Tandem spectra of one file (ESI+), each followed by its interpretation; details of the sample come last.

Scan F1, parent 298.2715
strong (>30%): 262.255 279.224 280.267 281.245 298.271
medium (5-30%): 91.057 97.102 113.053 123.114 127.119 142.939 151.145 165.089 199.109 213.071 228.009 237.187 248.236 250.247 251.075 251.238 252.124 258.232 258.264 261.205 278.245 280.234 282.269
Ion formula probably C18H36NO2+. Some main peaks are unassigned, so the spectrum may be mixed. Eluted at 4.9 min.

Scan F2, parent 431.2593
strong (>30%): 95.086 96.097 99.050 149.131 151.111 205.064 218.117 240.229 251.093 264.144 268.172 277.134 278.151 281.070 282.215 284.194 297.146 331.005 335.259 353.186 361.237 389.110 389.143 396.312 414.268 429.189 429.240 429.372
The ion is C20H40NaO8+. Another ion of the same compound would help confirm this. Eluted at 5.0 min.

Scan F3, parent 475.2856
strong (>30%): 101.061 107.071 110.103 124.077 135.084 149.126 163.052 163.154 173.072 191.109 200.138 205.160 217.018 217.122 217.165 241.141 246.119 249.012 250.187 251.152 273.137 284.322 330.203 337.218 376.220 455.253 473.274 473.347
The ion is C22H44NaO9+. Another ion of the same compound would help confirm this. Eluted at 5.0 min.

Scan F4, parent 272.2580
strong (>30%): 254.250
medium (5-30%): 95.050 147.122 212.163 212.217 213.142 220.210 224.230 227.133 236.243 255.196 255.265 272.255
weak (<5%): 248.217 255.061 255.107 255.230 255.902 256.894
The ion is C16H34NO2+. Eluted at 5.0 min.

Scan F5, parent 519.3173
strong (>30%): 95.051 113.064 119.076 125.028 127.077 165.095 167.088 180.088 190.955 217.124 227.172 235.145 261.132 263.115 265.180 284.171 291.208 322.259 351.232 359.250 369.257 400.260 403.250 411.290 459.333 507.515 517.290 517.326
Ion formula probably C24H48NaO10+. Another ion of the same compound would help confirm this. Eluted at 5.0 min.

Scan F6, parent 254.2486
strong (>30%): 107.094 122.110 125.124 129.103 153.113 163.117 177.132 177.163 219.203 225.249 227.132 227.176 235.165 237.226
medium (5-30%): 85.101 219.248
By mass alone: 85.101 C6H13+. Eluted at 5.0 min.

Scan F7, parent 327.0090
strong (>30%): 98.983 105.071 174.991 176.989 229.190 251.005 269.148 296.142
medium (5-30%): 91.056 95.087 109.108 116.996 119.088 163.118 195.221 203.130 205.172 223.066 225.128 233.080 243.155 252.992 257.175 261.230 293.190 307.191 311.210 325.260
The ion is C9H19Cl3O4P+. This scan alone may not settle the call. Some main peaks are unassigned, so the spectrum may be mixed. Eluted at 5.0 min.

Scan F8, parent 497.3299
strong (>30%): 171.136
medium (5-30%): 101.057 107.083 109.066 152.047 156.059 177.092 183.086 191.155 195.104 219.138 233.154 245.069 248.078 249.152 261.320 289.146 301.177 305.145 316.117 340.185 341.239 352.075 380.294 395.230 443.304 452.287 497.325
Ion formula probably C24H49O10+. This scan alone may not settle the call. Some main peaks are unassigned, so the spectrum may be mixed. Eluted at 5.0 min.

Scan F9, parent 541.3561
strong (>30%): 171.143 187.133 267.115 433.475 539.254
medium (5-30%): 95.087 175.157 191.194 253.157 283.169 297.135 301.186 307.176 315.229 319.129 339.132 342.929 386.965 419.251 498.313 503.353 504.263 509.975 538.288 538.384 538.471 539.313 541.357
The ion is C26H53O11+. This scan alone may not settle the call. Some main peaks are unassigned, so the spectrum may be mixed. Eluted at 5.0 min.

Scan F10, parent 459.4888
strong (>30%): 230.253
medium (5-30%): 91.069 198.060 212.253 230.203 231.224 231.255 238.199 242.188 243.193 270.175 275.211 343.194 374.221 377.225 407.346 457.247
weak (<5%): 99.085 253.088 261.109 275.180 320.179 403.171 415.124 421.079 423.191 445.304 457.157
Ion formula probably C28H63N2O2+. This scan alone may not settle the call. Some main peaks are unassigned, so the spectrum may be mixed. Eluted at 5.1 min.

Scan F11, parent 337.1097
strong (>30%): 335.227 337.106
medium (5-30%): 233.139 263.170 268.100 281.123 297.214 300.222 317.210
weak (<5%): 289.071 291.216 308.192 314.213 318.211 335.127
Ion formula probably C15H22NaO5S+. Another ion of the same compound would help confirm this. Eluted at 5.1 min.

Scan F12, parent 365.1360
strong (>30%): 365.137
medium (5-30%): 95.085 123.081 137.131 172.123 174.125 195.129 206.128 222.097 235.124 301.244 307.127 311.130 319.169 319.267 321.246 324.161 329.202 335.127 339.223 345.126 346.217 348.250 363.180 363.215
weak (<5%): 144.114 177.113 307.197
Ion formula probably C20H22NaO5+. Another ion of the same compound would help confirm this. Eluted at 5.1 min.

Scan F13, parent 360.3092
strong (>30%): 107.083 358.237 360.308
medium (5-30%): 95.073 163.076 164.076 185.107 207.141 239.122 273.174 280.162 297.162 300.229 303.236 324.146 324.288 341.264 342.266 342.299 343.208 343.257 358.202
Ion formula probably C20H42NO4+. This scan alone may not settle the call. Some main peaks are unassigned, so the spectrum may be mixed. Eluted at 5.1 min.

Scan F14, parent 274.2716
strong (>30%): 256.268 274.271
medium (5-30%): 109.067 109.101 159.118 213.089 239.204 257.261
The ion is C16H36NO2+. This scan alone may not settle the call. Eluted at 5.1 min.

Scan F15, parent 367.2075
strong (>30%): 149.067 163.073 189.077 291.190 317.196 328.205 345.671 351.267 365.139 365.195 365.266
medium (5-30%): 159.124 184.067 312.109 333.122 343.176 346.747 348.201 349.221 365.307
Ion formula probably C18H32NaO6+. Another ion of the same compound would help confirm this. Eluted at 5.2 min.

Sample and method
Organism or sample type: Homo sapiens
Acquired on: maXis
Preparation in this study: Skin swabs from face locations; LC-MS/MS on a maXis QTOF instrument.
Study design: Skin swabs from the faces of 6 volunteers were profiled by MS/MS before and during daily use of a facial cleanser. Samples came from several face locations at a washout baseline and at several times after first use and after 2 weeks of use. The design tests how the cleanser changes the skin chemistry over time.
Sample: treatment: no cleanser (washout, water only); time: end of washout, week 4; material: facial skin swab
Title: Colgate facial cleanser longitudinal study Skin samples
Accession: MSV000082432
